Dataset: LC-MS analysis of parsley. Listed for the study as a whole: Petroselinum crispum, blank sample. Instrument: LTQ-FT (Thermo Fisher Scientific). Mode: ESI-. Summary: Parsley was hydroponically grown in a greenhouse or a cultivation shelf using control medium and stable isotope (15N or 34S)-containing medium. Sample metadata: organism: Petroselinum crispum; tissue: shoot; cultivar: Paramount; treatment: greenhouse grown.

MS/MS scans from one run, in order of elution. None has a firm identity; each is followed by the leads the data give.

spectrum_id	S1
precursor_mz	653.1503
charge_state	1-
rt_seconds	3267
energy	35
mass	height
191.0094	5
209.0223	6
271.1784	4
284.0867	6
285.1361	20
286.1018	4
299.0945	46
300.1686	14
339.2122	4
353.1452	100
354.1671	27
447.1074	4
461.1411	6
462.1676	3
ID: Best ion formula, uncertain: C32H28F3N4O4S2-. This scan alone may not settle the call.
Chance of each structure for C32H29F3N4O4S2 [M-H]-: CCCCc1nn(-c2ccccc2C(F)(F)F)c(=O)n1Cc1ccc(-c2ccccc2S(=O)(=O)NC(=O)c2sccc2C)cc1 (0.19) | CCCCc1nn(-c2ccccc2C(F)(F)F)c(=O)n1Cc1ccc(-c2ccccc2S(=O)(=O)NC(=O)c2ccc(C)s2)cc1 (0.06) | none of these (0.75)

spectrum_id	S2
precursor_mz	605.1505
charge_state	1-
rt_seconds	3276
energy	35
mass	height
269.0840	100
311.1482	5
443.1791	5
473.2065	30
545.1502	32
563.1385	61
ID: Best ion formula, uncertain: C28H29O15-. This scan alone may not settle the call.

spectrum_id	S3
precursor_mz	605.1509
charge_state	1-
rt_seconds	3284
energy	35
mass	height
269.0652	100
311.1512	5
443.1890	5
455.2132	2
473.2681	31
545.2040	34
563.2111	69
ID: Best ion formula, uncertain: C28H29O15-. This scan alone may not settle the call. Some main peaks are unassigned, so the spectrum may be mixed.

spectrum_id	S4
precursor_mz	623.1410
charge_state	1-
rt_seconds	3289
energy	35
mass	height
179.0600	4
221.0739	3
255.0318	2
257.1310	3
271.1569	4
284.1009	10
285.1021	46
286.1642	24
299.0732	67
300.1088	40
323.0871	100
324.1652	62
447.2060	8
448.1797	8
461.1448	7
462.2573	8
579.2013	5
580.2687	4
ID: Best ion formula, uncertain: C31H27O14-. This scan alone may not settle the call.

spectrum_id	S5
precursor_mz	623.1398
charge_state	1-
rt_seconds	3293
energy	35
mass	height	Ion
179.0908	3
221.2139	2
271.0670	4	C8H15O10-
284.1217	13	C21H16O-•
285.0605	43	C12H13O8-
299.0410	61	C12H11O9-
323.0970	100
447.1335	8
461.1508	8
ID: Best ion formula, uncertain: C31H27O14-.

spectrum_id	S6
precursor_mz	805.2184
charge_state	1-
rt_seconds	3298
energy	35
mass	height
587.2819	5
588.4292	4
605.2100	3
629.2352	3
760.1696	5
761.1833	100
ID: Best ion formula, uncertain: C37H41O20-. This scan alone may not settle the call. Some main peaks are unassigned, so the spectrum may be mixed.

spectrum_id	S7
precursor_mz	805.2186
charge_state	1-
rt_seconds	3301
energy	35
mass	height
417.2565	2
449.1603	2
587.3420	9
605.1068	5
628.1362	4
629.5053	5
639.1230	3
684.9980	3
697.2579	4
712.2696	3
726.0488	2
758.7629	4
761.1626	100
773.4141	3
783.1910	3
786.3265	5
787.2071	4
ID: Best ion formula, uncertain: C37H41O20-. This scan alone may not settle the call.

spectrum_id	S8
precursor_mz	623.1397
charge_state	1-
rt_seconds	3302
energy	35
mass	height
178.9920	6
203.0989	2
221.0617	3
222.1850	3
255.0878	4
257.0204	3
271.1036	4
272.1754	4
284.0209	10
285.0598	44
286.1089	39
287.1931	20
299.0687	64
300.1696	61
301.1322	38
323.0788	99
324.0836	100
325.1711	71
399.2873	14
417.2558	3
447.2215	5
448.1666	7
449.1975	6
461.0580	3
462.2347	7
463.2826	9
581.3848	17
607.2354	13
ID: Best ion formula, uncertain: C31H27O14-. This scan alone may not settle the call.

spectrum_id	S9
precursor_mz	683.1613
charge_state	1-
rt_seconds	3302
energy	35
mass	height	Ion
209.1375	4
271.1349	2
299.2010	2
300.1883	5
314.2523	10
315.1944	25
329.1854	41
353.1536	100	C25H21O2-
477.0875	9	C18H21O15-
491.1702	3
545.1990	16
ID: Best ion formula, uncertain: C33H31O16-. This scan alone may not settle the call.

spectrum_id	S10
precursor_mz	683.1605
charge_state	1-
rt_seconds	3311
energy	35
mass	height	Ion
208.9791	4	CH5O12-
250.9997	2
271.1358	4
299.0760	3
300.0977	7
314.1315	7
315.1996	30
329.1056	42
339.1919	3
353.1170	100	C24H17O3-
477.1684	12
491.2564	3
545.1453	21	C30H25O10-
ID: Best ion formula, uncertain: C33H31O16-. This scan alone may not settle the call.

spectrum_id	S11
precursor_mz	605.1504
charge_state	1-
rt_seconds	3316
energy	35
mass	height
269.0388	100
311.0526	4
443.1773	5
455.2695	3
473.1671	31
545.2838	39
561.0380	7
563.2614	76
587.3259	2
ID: Best ion formula, uncertain: C28H29O15-. This scan alone may not settle the call. Some main peaks are unassigned, so the spectrum may be mixed.

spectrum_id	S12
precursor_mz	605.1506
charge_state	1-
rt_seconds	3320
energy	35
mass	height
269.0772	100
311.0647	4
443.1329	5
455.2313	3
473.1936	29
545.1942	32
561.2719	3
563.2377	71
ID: Best ion formula, uncertain: C28H29O15-. This scan alone may not settle the call. Some main peaks are unassigned, so the spectrum may be mixed.

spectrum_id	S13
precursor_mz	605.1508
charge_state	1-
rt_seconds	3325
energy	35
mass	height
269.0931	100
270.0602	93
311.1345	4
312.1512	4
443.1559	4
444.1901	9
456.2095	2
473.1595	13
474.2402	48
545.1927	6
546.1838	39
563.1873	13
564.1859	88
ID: Best ion formula, uncertain: C28H29O15-. This scan alone may not settle the call. Some main peaks are unassigned, so the spectrum may be mixed.

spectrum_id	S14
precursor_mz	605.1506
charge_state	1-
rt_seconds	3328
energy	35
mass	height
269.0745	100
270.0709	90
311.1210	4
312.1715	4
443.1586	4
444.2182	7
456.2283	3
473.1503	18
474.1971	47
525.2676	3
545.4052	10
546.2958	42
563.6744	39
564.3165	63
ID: Best ion formula, uncertain: C28H29O15-. This scan alone may not settle the call. Some main peaks are unassigned, so the spectrum may be mixed.

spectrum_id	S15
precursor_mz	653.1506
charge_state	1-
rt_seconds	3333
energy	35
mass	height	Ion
221.0925	2
271.1191	4
299.1339	4
300.0831	12
314.0865	7
315.1118	51
323.1065	100	C23H15O2-
329.1029	50	C18H17O6-
337.1950	3
353.2262	2
477.3123	11
491.1783	4
507.3438	6
509.0897	2
ID: Tentatively Tiliroside, O=C(C=Cc1ccc(O)cc1)OCC1OC(Oc2c(-c3ccc(O)cc3)oc3cc(O)cc(O)c3c2=O)C(O)C(O)C1O or a related isomer (C30H26O13, [M+CH3COO]-).
Chance of each structure for C30H26O13 [M+CH3COO]-: Tiliroside, O=C(C=Cc1ccc(O)cc1)OCC1OC(Oc2c(-c3ccc(O)cc3)oc3cc(O)cc(O)c3c2=O)C(O)C(O)C1O (0.11) | none of these (0.89)

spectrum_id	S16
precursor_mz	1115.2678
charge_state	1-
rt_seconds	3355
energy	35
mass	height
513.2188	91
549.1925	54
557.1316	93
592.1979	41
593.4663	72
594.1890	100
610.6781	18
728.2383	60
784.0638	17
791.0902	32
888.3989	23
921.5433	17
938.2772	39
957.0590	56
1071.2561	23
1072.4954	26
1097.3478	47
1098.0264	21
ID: Best ion formula, uncertain: C54H51O26-. This scan alone may not settle the call. Some main peaks are unassigned, so the spectrum may be mixed.

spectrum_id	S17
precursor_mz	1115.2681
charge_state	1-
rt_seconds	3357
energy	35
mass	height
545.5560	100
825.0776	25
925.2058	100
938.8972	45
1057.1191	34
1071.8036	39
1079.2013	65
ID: Best ion formula, uncertain: C54H51O26-. This scan alone may not settle the call. Some main peaks are unassigned, so the spectrum may be mixed.

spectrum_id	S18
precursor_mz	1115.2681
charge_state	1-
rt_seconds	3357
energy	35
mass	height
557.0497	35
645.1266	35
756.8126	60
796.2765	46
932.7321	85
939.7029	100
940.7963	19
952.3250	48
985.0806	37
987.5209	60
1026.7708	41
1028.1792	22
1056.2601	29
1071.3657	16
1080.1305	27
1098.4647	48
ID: Best ion formula, uncertain: C54H51O26-. This scan alone may not settle the call. Some main peaks are unassigned, so the spectrum may be mixed.

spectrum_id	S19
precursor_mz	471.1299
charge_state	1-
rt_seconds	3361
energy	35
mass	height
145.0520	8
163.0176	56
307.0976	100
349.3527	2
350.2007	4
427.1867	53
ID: Composition C24H23O10-; not identified further. This scan alone may not settle the call.
